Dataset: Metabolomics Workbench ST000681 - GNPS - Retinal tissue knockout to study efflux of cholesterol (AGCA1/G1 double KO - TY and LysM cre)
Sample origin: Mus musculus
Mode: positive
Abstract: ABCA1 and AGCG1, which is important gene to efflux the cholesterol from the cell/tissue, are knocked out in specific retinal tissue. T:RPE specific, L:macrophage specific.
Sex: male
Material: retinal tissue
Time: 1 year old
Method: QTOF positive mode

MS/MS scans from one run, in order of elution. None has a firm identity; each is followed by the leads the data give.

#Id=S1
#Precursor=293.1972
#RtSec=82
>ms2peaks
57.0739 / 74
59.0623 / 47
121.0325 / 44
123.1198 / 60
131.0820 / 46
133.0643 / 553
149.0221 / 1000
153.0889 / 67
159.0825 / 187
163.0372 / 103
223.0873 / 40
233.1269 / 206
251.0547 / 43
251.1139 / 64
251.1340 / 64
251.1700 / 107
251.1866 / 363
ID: Precursor loses C2H2O to 251.1866. Formula candidates: C15H25N4O2+, score 0.14. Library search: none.

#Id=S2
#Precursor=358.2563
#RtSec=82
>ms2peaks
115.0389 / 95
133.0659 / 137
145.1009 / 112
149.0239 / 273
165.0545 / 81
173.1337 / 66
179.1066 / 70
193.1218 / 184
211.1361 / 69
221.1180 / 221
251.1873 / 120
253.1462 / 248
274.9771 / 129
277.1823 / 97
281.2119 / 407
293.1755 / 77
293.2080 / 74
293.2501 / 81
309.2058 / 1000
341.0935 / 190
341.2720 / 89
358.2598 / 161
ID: Ion formula probably C19H36NO5+. Estimated probability 0.54.

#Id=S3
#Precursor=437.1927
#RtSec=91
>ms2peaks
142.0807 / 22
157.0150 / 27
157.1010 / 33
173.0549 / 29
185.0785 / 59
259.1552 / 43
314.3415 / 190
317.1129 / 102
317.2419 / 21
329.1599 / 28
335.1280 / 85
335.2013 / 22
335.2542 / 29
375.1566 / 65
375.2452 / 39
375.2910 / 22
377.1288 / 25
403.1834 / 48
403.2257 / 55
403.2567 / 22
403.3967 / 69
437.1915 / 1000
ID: Assigned ions: 375.1566 C22H24NaO4+, 185.0785 C7H14NaO4+. Ion formula probably C24H30NaO6+.

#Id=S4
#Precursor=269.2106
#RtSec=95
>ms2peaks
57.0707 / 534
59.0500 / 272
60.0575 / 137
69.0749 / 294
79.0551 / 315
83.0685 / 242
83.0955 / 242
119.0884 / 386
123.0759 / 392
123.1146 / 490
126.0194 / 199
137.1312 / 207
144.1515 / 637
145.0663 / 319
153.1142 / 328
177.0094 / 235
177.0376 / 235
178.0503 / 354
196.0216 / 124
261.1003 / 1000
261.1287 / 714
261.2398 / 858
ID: Ion formula probably C16H29O3+. This spectrum alone may not be enough to confirm it.

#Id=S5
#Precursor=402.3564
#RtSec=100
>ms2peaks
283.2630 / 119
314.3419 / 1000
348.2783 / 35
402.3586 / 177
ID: Fragments: 314.3419 C20H44NO+, 283.2630 C18H35O2+. Ion formula probably C23H48NO4+. Estimated probability 0.54.

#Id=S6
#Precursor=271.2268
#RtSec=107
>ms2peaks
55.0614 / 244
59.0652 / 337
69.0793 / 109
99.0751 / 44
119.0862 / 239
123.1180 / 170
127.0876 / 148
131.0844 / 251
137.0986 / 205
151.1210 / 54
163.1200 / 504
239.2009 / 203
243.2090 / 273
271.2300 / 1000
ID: Precursor loses CH4O to 239.2009. Low-mass fragments fit 123.1180 C9H15+. No formula scored well. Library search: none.

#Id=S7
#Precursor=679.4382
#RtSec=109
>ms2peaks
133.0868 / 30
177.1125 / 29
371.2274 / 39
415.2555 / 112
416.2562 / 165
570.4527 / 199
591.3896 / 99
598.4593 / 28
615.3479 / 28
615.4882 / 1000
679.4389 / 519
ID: Ion formula probably C33H68KO11+. This ion alone may not settle the call. Much of the strong signal is not assigned to this ion.

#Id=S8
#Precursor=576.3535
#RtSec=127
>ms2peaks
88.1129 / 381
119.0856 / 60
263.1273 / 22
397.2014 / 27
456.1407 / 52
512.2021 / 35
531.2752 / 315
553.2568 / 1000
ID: Low-mass fragments fit 119.0856 C9H11+, 88.1129 C5H14N+. No formula scored well. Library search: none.

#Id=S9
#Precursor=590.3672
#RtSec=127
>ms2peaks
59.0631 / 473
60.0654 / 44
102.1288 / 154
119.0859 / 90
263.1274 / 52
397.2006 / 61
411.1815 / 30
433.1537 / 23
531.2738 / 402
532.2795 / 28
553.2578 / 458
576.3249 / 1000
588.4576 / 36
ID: Low-mass fragments fit 119.0859 C9H11+, 102.1288 C6H16N+. No formula scored well. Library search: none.

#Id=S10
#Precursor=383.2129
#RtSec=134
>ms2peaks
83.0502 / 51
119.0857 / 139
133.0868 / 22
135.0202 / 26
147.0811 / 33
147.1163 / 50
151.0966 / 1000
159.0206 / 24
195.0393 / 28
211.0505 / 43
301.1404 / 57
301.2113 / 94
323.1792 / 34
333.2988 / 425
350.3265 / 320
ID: Low-mass fragments fit 147.1163 C11H15+, 119.0857 C9H11+, 83.0502 C5H7O+. No formula scored well. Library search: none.

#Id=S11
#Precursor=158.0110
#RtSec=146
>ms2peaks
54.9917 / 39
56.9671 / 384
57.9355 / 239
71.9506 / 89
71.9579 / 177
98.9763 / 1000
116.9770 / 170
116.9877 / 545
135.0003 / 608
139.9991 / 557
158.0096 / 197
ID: Reads as inorganic or metal-containing ion. Estimated probability 0.80.

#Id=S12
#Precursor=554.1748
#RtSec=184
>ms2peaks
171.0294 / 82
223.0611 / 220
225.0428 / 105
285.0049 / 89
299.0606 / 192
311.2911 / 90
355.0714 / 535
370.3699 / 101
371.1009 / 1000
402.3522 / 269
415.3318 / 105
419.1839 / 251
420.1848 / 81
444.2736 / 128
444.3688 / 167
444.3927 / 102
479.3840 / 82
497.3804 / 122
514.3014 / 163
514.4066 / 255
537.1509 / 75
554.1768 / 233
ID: Likely Aseripide, CC(C(=O)O)c1cccc(NC(=O)NCC(=O)N2C(C(=O)OC(C)(C)C)CSC2c2ccccc2F)c1 or a close isomer (C26H30FN3O6S, [M+Na]+). Estimated probability 0.82.
Chance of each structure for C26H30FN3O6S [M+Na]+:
  Aseripide, CC(C(=O)O)c1cccc(NC(=O)NCC(=O)N2C(C(=O)OC(C)(C)C)CSC2c2ccccc2F)c1 (82%)
  not listed (18%)

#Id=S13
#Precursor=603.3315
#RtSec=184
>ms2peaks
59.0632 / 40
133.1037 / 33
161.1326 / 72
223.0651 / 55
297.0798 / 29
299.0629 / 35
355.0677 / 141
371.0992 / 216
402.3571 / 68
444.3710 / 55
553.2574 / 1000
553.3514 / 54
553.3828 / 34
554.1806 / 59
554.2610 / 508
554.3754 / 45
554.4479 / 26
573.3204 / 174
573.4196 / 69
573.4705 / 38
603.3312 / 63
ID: Precursor loses CH2O to 573.3204. Low-mass fragments fit 161.1326 C12H17+. No formula scored well. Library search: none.

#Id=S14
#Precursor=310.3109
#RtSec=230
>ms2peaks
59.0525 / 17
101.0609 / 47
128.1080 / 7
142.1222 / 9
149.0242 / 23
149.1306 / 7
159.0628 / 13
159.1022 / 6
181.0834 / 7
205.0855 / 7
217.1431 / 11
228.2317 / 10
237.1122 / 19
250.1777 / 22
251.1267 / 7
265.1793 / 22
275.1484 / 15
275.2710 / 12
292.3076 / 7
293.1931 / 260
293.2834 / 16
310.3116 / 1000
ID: Ion formula probably C20H40NO+. This spectrum alone may not be enough to confirm it.

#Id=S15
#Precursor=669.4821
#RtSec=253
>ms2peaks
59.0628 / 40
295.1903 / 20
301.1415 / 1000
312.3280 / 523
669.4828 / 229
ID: Formula candidates: C33H70N2O9P+, score 0.19. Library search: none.

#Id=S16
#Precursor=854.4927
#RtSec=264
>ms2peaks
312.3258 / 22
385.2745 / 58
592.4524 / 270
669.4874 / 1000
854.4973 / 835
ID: Ion formula probably C48H73NO10P+.

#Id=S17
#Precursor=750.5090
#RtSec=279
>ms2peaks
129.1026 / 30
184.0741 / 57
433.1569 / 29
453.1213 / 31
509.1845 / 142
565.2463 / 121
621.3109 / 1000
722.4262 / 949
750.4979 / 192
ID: Ion formula probably C42H73NO8P+. Much of the strong signal is not assigned to this ion.

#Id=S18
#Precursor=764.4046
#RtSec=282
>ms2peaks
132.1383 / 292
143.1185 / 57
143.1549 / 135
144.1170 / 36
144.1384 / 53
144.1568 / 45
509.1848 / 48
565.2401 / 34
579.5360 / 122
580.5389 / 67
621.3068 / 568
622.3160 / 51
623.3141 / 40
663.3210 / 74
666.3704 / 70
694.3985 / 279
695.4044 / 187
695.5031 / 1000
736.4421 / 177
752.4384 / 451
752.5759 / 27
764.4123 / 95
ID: Low-mass fragments fit 143.1549 C8H19N2+, 143.1185 C7H15N2O+, 132.1383 C7H18NO+. No formula scored well. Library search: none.

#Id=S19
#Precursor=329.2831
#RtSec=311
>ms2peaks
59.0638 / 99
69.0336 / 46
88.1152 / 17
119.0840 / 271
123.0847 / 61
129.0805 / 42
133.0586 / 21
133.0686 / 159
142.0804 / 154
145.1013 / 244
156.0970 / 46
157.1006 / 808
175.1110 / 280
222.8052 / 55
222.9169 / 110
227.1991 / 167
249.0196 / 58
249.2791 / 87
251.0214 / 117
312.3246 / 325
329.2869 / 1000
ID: Low-mass fragments fit 157.1006 C12H13+, 145.1013 C11H13+. No formula scored well. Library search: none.

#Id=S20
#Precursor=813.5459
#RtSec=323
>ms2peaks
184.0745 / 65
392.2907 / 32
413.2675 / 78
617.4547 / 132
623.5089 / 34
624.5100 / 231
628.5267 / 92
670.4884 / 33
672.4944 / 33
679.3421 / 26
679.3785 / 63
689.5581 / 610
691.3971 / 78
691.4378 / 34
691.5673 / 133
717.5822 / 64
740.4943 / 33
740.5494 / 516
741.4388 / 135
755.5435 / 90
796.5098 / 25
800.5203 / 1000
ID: Ion formula probably C44H79NO10P+. The selected precursor is its M+1 isotope peak.

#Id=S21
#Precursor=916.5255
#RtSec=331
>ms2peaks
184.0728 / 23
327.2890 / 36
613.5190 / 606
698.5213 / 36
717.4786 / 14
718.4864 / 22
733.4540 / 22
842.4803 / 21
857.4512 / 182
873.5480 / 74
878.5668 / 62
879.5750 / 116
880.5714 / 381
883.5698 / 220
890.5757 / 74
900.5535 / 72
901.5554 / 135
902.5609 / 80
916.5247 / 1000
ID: Precursor loses C3H9N to 857.4512. Ion formula probably C52H80KNO8P+. This ion alone may not settle the call.

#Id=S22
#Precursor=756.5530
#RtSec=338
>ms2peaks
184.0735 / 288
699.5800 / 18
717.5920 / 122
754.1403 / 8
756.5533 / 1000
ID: C42H79NO8P+; most likely C42H78NO8P as [M+H]+. No structure assigned. Class: Glycerophospholipids. Estimated probability 0.90.
